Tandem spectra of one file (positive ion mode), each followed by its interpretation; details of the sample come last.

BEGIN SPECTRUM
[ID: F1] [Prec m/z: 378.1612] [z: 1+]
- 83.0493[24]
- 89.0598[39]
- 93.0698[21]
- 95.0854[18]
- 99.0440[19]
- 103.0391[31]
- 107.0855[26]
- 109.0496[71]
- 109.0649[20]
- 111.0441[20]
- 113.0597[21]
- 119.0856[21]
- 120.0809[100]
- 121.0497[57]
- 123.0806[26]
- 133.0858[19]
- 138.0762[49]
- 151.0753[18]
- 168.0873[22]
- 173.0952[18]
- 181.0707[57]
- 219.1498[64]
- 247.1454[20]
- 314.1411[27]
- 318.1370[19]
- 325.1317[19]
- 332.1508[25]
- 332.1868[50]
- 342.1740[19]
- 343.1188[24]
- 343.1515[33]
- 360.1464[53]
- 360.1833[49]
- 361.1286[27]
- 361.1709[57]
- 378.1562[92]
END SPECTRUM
Small ions: 133.0858 C6H13O3+, 123.0806 C8H11O+, 121.0497 C4H9O4+, 120.0809 C8H10N+, 119.0856 C9H11+, 113.0597 C6H9O2+, 111.0441 C6H7O2+, 109.0649 C7H9O+, 109.0496 C3H9O4+, 107.0855 C8H11+, 103.0391 C4H7O3+, 99.0440 C5H7O2+, 95.0854 C7H11+, 93.0698 C7H9+, 89.0598 C4H9O2+, 83.0493 C5H7O+. Often a marker: 133.0858 (polyethylene glycol unit), 120.0809 (phenylalanine immonium), 89.0598 (polyethylene glycol unit); isomers are possible. Observed at 5.1 min.

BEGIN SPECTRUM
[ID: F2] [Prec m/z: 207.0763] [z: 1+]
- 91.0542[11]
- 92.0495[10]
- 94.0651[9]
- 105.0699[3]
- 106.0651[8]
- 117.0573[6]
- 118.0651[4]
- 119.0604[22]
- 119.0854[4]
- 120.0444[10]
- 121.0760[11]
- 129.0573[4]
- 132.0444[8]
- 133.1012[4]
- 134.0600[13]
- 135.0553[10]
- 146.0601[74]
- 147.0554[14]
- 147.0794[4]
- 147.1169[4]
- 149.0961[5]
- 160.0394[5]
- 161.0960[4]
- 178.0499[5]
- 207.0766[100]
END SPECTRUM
C10H11N2O3+; most likely C10H10N2O3 as [M+H]+. No structure assigned. Observed at 5.1 min.
Peak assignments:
207.0766 C10H11N2O3+ (precursor)
178.0499 C9H8NO3+ (CH3N lost)
160.0394 C9H6NO2+ (CH5NO lost)
147.0554 C8H7N2O+ (C2H4O2 lost)
146.0601 C9H8NO+ (CH3NO2 lost)
135.0553 C7H7N2O+ (C3H4O2 lost)
134.0600 C8H8NO+ (C2H3NO2 lost)
132.0444 C8H6NO+ (C2H5NO2 lost)
121.0760 C7H9N2+ (C3H2O3 lost)
120.0444 C7H6NO+ (C3H5NO2 lost)
119.0854 C9H11+ (CN2O3 lost)
119.0604 C7H7N2+ (C3H4O3 lost)
118.0651 C8H8N+ (C2H3NO3 lost)
106.0651 C7H8N+
105.0699 C8H9+
94.0651 C6H8N+
92.0495 C6H6N+
91.0542 C7H7+

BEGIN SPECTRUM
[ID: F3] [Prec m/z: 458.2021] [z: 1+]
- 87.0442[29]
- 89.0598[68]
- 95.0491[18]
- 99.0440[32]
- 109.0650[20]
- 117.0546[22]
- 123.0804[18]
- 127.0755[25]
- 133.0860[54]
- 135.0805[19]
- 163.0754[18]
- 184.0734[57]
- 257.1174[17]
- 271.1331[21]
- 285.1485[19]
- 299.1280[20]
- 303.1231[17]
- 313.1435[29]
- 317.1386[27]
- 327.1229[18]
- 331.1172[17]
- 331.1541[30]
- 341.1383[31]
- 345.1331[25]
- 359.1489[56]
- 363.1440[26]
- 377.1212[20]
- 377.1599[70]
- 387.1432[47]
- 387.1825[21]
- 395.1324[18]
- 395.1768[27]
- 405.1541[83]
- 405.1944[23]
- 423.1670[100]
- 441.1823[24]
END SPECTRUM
Small ions: 135.0805 C9H11O+, 133.0860 C6H13O3+, 127.0755 C7H11O2+, 123.0804 C8H11O+, 117.0546 C5H9O3+, 109.0650 C7H9O+, 99.0440 C5H7O2+, 95.0491 C6H7O+, 89.0598 C4H9O2+, 87.0442 C4H7O2+. Often a marker: 133.0860 (polyethylene glycol unit), 89.0598 (polyethylene glycol unit); isomers are possible. Observed at 5.2 min.

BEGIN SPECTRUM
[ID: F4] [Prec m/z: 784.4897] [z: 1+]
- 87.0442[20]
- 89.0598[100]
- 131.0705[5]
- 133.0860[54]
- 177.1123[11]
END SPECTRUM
Likely HO-PEG17-OH, OCCOCCOCCOCCOCCOCCOCCOCCOCCOCCOCCOCCOCCOCCOCCOCCOCCO (C34H70O18, [M+NH4]+). Observed at 5.2 min.
Ranked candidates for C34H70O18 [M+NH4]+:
HO-PEG17-OH, OCCOCCOCCOCCOCCOCCOCCOCCOCCOCCOCCOCCOCCOCCOCCOCCOCCO, p=0.87
not listed, p=0.13
Peak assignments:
177.1123 C8H17O4+ (piece *CCOCCOCCOCCO)
133.0860 C6H13O3+ (piece *CCOCCOCCO)
131.0705 C6H11O3+
89.0598 C4H9O2+ (piece *CCOCCO)
87.0442 C4H7O2+

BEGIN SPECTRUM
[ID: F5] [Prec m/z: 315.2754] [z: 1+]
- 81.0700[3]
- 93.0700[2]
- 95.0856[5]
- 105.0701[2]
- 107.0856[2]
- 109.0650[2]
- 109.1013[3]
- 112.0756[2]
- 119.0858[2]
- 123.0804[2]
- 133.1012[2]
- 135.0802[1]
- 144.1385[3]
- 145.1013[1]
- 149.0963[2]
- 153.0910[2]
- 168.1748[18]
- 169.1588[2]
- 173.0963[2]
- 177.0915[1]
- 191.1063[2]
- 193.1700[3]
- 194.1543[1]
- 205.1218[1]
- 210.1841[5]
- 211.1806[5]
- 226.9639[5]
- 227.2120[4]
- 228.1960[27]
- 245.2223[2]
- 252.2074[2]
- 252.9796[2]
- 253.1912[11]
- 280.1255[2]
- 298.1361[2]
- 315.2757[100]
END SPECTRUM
Tentative formulas, best first: C16H35N4O2+ (73% of fragment height). Small ions: 168.1748 C11H22N+, 144.1385 C8H18NO+, 112.0756 C6H10NO+, 109.1013 C8H13+, 109.0650 C7H9O+, 107.0856 C8H11+, 105.0701 C8H9+, 95.0856 C7H11+, 93.0700 C7H9+, 81.0700 C6H9+. Observed at 5.2 min.

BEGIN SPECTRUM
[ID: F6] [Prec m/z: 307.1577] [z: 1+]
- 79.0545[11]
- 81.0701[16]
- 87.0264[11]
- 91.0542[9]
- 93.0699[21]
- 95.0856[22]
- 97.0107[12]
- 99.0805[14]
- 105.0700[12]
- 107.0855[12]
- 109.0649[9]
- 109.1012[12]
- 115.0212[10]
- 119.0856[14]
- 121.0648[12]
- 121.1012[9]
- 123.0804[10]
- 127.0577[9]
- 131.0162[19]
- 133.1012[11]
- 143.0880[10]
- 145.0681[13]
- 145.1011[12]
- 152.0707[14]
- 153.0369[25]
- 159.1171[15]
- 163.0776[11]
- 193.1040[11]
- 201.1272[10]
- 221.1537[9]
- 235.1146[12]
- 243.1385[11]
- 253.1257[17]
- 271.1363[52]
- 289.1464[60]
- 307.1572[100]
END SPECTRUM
Tentative formulas, best first: C14H27O5S+ (96% of fragment height). If right, neutral C14H26O5S, [M+H]+. Assuming C14H27O5S+: assigned ions: 289.1464 C14H25O4S+, 271.1363 C14H23O3S+, 253.1257 C14H21O2S+, 235.1146 C14H19OS+, 221.1537 C14H21O2+, 201.1272 C14H17O+, 193.1040 C12H17S+, 159.1171 C12H15+, 153.0369 C8H9OS+, 145.1011 C11H13+, 145.0681 C7H13OS+, 133.1012 C10H13+, 131.0162 C5H7O2S+, 127.0577 C7H11S+, 123.0804 C8H11O+, 121.1012 C9H13+, 121.0648 C8H9O+, 119.0856 C9H11+, 115.0212 C5H7OS+, 109.1012 C8H13+, 109.0649 C7H9O+, 107.0855 C8H11+, 105.0700 C8H9+, 99.0805 C6H11O+, 97.0107 C5H5S+, 95.0856 C7H11+, 93.0699 C7H9+, 91.0542 C7H7+, 87.0264 C4H7S+, 81.0701 C6H9+, 79.0545 C6H7+. Mass differences fit H2O to 289.1464, 2 H2O to 271.1363, 3 H2O to 253.1257. Observed at 5.2 min.

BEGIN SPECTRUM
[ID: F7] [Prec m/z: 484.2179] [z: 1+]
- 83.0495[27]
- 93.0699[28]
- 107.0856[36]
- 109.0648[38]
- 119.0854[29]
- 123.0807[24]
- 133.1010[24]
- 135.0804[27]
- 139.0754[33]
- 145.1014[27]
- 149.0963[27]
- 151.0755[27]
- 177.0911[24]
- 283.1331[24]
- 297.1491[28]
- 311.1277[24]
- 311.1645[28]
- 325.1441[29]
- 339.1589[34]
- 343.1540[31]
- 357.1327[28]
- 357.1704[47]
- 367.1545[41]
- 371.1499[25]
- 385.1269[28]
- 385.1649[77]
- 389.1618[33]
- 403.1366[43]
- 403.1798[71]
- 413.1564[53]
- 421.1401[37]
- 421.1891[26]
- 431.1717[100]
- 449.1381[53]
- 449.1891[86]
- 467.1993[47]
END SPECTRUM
C23H34NO10+; most likely C23H30O10 as [M+NH4]+. No structure assigned. Observed at 5.3 min.
Peak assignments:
385.1649 C22H25O6+ (CH9NO4 lost)
371.1499 C21H23O6+
367.1545 C22H23O5+
357.1704 C21H25O5+
357.1327 C20H21O6+
343.1540 C20H23O5+
339.1589 C21H23O4+
325.1441 C20H21O4+
311.1645 C20H23O3+
177.0911 C11H13O2+
151.0755 C9H11O2+
149.0963 C10H13O+
145.1014 C11H13+
139.0754 C8H11O2+
135.0804 C9H11O+
133.1010 C10H13+
123.0807 C8H11O+
119.0854 C9H11+
109.0648 C7H9O+
107.0856 C8H11+
93.0699 C7H9+
83.0495 C5H7O+

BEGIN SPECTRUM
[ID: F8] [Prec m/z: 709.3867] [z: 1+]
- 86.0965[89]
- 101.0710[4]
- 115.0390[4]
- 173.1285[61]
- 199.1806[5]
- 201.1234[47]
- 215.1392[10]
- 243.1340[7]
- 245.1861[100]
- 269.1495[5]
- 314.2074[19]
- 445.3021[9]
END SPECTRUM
Tentative formulas, best first: C31H57N4O14+ (100% of fragment height). Small ions: 173.1285 C8H17N2O2+, 86.0965 C5H12N+. Often a marker: 86.0965 (leucine or isoleucine immonium); isomers are possible. Observed at 5.3 min.

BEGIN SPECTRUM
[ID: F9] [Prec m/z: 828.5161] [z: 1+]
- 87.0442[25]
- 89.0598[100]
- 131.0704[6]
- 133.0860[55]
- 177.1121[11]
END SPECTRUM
Likely OCCOCCOCCOCCOCCOCCOCCOCCOCCOCCOCCOCCOCCOCCOCCOCCOCCOCCO (C36H74O19, [M+NH4]+). Observed at 5.3 min.
Ranked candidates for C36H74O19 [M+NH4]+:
OCCOCCOCCOCCOCCOCCOCCOCCOCCOCCOCCOCCOCCOCCOCCOCCOCCOCCO, p=0.70
not listed, p=0.30
Peak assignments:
177.1121 C8H17O4+ (piece *CCOCCOCCOCCO)
133.0860 C6H13O3+ (piece *CCOCCOCCO)
131.0704 C6H11O3+
89.0598 C4H9O2+ (piece *CCOCCO)
87.0442 C4H7O2+

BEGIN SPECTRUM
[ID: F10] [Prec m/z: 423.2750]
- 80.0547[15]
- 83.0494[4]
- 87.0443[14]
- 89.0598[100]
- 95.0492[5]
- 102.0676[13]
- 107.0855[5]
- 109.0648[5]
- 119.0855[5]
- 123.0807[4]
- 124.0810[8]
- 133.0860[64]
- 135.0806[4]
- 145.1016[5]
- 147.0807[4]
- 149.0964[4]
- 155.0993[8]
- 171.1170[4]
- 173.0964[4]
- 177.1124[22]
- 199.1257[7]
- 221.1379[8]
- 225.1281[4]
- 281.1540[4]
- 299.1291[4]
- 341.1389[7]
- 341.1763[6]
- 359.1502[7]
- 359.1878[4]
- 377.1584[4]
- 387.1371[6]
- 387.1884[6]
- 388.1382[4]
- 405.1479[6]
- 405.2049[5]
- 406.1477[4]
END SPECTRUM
Tentative formulas, best first: C24H39O6+ (58% of fragment height). Small ions: 133.0860 C6H13O3+, 119.0855 C9H11+, 109.0648 C7H9O+, 89.0598 C4H9O2+, 87.0443 C4H7O2+. Often a marker: 133.0860 (polyethylene glycol unit), 89.0598 (polyethylene glycol unit); isomers are possible. Observed at 5.3 min.

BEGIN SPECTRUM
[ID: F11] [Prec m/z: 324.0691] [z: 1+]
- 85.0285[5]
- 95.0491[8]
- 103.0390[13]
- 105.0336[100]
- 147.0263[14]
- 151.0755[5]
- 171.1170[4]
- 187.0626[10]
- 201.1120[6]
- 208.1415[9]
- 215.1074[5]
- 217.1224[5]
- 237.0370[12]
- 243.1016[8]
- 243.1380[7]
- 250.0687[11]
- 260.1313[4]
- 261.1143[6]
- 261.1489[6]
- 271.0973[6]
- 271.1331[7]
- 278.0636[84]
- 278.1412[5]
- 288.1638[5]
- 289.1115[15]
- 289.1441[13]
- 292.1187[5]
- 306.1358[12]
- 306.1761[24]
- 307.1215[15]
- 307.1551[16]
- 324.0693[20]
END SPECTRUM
C18H14NO3S+; most likely C18H13NO3S as [M+H]+. No structure assigned. Observed at 5.3 min.
Peak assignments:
324.0693 C18H14NO3S+ (precursor)
278.0636 C17H12NOS+ (CH2O2 lost)
250.0687 C16H12NS+ (C2H2O3 lost)
237.0370 C15H9OS+ (C3H5NO2 lost)
187.0626 C11H9NO2+•
147.0263 C9H7S+
105.0336 C7H5O+
103.0390 C4H7O3+
95.0491 C6H7O+
85.0285 C4H5O2+

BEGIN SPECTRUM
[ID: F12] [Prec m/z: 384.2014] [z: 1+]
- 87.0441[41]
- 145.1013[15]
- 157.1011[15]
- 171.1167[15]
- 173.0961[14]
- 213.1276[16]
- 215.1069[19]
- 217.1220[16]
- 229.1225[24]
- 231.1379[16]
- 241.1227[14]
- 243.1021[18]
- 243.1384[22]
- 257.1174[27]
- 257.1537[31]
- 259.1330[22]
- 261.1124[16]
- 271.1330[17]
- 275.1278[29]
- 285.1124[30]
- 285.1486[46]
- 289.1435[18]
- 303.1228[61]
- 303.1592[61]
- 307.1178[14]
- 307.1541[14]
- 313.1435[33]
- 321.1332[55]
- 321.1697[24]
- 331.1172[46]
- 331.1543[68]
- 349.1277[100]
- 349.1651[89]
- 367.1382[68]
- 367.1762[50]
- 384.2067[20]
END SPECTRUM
C19H30NO7+; most likely C19H26O7 as [M+NH4]+. No structure assigned. Observed at 5.3 min.
Peak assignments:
367.1762 C19H27O7+ (NH3 lost)
349.1651 C19H25O6+ (H2O + NH3 lost)
331.1543 C19H23O5+ (2 H2O + NH3 lost)
321.1697 C18H25O5+ (CH5NO2 lost)
321.1332 C17H21O6+ (C2H9NO lost)
313.1435 C19H21O4+ (H9NO3 lost)
307.1541 C17H23O5+ (C2H7NO2 lost)
307.1178 C16H19O6+ (C3H11NO lost)
303.1592 C18H23O4+ (CH7NO3 lost)
303.1228 C17H19O5+ (C2H11NO2 lost)
289.1435 C17H21O4+ (C2H9NO3 lost)
285.1486 C18H21O3+ (CH9NO4 lost)
285.1124 C17H17O4+ (C2H13NO3 lost)
275.1278 C16H19O4+
271.1330 C17H19O3+
259.1330 C16H19O3+
257.1537 C17H21O2+
257.1174 C16H17O3+
243.1384 C16H19O2+
241.1227 C16H17O2+
231.1379 C15H19O2+
217.1220 C14H17O2+
173.0961 C12H13O+
171.1167 C13H15+
157.1011 C12H13+
145.1013 C11H13+
87.0441 C4H7O2+

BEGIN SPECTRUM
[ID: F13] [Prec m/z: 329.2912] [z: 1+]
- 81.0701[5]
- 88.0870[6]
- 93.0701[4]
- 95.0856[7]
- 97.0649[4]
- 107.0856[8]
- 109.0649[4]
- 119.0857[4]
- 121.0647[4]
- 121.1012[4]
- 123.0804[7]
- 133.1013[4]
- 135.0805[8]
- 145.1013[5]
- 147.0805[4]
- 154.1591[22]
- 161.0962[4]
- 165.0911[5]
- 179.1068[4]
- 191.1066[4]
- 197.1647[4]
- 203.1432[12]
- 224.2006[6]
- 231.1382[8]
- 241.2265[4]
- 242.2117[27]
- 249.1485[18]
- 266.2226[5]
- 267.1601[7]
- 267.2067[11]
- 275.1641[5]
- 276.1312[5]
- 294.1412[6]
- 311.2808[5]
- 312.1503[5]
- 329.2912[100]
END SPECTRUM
Mass differences fit H2O to 311.2808. Small ions: 154.1591 C10H20N+, 123.0804 C8H11O+, 121.1012 C9H13+, 121.0647 C8H9O+, 119.0857 C9H11+, 109.0649 C7H9O+, 107.0856 C8H11+, 97.0649 C6H9O+, 95.0856 C7H11+, 93.0701 C7H9+, 88.0870 C3H10N3+, 81.0701 C6H9+. Observed at 5.4 min.

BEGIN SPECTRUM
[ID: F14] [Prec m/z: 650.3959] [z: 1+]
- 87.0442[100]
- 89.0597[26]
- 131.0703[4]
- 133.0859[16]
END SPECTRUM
Likely CC(=O)OCCOCCOCCOCCOCCOCCOCCOCCOCCOCCOCCOCCOCCO (C28H56O15, [M+NH4]+). Observed at 5.4 min.
Ranked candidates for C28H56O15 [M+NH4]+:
CC(=O)OCCOCCOCCOCCOCCOCCOCCOCCOCCOCCOCCOCCOCCO, p=0.75
not listed, p=0.25
Peak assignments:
133.0859 C6H13O3+
131.0703 C6H11O3+
89.0597 C4H9O2+
87.0442 C4H7O2+

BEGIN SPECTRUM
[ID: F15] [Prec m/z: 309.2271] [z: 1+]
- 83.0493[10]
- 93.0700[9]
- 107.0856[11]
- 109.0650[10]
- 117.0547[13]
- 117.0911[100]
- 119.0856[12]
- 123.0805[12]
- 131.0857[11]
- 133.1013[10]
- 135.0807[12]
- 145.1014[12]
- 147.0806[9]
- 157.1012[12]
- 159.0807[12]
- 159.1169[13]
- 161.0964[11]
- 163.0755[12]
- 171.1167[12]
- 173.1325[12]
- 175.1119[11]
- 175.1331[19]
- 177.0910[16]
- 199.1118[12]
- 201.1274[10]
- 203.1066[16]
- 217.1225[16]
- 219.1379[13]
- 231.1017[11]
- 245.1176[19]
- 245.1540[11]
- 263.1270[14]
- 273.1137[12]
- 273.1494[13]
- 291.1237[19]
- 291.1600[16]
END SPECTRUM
C15H33O6+; most likely C15H32O6 as [M+H]+. No structure assigned. Observed at 5.5 min.

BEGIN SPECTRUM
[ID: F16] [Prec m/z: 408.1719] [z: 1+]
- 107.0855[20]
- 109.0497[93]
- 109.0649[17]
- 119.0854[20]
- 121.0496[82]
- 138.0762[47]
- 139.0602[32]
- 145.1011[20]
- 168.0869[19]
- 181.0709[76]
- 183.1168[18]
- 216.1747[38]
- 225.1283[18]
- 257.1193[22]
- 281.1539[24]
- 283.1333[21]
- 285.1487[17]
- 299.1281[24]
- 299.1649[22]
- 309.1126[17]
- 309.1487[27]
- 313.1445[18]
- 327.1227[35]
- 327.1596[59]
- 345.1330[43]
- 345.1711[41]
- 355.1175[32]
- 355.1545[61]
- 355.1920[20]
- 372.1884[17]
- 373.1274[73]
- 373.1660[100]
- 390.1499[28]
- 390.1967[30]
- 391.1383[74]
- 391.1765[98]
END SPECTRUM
Small ions: 145.1011 C11H13+, 121.0496 C4H9O4+, 119.0854 C9H11+, 109.0649 C7H9O+, 109.0497 C3H9O4+, 107.0855 C8H11+. Observed at 5.5 min.

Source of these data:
Source given for the study: environmental samples
Mass spectrometer: Q Exactive
Study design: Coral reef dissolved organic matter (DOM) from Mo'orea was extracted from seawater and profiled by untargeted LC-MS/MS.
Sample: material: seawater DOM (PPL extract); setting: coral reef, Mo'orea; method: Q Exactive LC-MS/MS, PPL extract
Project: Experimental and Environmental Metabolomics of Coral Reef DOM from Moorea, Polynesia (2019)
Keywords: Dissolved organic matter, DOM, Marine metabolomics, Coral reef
